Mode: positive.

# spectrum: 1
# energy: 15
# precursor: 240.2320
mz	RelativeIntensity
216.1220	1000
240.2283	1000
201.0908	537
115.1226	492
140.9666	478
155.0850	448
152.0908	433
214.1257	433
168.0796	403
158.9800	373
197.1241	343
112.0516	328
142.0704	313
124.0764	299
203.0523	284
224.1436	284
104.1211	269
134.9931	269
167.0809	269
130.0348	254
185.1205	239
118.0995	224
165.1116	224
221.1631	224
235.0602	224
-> The ion is C15H30NO+. This scan alone may not settle the call. Some main peaks are unassigned, so the spectrum may be mixed. The spectrum may be mixed. Retention 21.1 min.

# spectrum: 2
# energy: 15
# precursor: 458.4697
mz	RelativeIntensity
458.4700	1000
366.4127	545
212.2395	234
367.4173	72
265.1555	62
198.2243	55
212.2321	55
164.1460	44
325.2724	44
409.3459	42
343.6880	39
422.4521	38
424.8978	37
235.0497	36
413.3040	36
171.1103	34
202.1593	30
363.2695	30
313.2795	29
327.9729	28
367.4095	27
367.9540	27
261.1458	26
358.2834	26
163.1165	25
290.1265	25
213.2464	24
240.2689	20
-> Best ion formula, uncertain: C32H60N+. This scan alone may not settle the call. Retention 21.2 min.

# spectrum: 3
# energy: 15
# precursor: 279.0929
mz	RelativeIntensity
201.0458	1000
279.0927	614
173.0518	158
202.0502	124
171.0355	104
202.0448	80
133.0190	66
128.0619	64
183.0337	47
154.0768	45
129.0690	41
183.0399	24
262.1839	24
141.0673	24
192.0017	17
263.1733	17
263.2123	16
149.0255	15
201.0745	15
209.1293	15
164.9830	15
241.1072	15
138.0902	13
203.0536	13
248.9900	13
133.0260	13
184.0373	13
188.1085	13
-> Tentatively Triphenylphosphine oxide, O=P(c1ccccc1)(c1ccccc1)c1ccccc1 (C18H15OP, [M+H]+). Likely class: Benzene and substituted derivatives. This scan alone may not settle the call. Retention 21.4 min.
Peak assignments: m/z 279.0927 C18H16OP+ precursor; m/z 201.0458 C12H10OP+ (loss of C6H6)
Structure candidates for C18H15OP [M+H]+, most likely first: Triphenylphosphine oxide, O=P(c1ccccc1)(c1ccccc1)c1ccccc1 0.70; not listed 0.30

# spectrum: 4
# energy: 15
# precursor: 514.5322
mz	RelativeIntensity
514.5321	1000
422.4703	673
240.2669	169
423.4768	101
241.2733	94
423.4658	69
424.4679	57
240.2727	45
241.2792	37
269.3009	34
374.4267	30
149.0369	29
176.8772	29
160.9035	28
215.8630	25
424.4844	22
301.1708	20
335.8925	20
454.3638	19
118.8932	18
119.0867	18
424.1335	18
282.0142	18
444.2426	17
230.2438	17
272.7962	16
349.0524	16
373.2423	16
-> Best ion formula, uncertain: C36H68N+. Likely class: Benzene and substituted derivatives. Retention 21.6 min.
Peak assignments: m/z 514.5321 C36H68N+ precursor; m/z 422.4703 C29H60N+ (loss of C7H8)
Structure candidates for C36H68N [M]+, most likely first: benzyl-methyl-di(tetradecyl)azanium, CCCCCCCCCCCCCC[N+](C)(CCCCCCCCCCCCCC)Cc1ccccc1 0.31; not listed 0.69

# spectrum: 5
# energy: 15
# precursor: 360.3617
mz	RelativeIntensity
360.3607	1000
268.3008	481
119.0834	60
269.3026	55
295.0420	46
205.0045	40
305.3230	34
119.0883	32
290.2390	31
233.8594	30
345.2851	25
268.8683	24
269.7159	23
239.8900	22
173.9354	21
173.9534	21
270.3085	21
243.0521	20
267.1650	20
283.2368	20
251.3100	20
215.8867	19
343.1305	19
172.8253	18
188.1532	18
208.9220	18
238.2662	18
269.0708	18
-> Tentatively Cetalkonium, CCCCCCCCCCCCCCCC[N+](C)(C)Cc1ccccc1 or a related isomer (C25H46N, [M]+). Likely class: Benzene and substituted derivatives. Retention 21.2 min.
Peak assignments: m/z 360.3607 C25H46N+ precursor; m/z 268.3008 C18H38N+ (loss of C7H8)
Structure candidates for C25H46N [M]+, most likely first: Cetalkonium, CCCCCCCCCCCCCCCC[N+](C)(C)Cc1ccccc1 0.58; benzyl-diethyl-tetradecylazanium, CCCCCCCCCCCCCC[N+](CC)(CC)Cc1ccccc1 0.03; not listed 0.39

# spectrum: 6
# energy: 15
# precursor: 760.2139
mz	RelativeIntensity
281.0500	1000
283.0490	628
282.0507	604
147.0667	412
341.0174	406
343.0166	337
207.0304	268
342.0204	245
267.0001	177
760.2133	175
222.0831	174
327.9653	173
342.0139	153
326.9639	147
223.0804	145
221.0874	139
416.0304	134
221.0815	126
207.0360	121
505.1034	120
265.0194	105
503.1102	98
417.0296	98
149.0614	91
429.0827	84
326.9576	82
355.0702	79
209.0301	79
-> Reads as siloxane background ion. The spectrum may be mixed. Retention 21.2 min.

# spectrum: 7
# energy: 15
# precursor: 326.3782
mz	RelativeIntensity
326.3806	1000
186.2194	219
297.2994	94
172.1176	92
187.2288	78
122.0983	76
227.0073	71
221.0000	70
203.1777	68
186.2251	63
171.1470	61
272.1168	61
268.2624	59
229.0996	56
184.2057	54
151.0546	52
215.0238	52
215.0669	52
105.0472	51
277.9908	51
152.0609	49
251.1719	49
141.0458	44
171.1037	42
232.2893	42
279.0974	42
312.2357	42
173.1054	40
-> Best ion formula, uncertain: C22H48N+. This scan alone may not settle the call. Retention 21.4 min.

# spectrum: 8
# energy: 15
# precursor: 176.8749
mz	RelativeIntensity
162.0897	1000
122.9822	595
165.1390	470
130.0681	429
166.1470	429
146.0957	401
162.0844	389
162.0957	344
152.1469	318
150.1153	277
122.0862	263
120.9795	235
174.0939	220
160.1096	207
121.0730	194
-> No confident formula. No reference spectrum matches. Retention 21.1 min.

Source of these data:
Instrument: Waters SYNAPT G2-S
